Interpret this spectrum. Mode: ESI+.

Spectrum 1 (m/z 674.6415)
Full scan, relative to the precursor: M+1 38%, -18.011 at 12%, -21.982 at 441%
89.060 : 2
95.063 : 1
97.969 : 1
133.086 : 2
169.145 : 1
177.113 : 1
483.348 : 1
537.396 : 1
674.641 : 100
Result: Probably Cer 42:0;O2, C42H85NO3, as [M+Na]+. This ion alone may not settle the call. RT 9.5 min. CE 23.

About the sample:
Species: Homo sapiens
Mass spectrometer: Thermo Orbitrap Exploris 240
Strain: HFF-hTERT fibroblasts
Material: cultured fibroblast cells
Treatment: HCMV infection (TB40/E-GFP)
Time: 24 hours post infection
Sample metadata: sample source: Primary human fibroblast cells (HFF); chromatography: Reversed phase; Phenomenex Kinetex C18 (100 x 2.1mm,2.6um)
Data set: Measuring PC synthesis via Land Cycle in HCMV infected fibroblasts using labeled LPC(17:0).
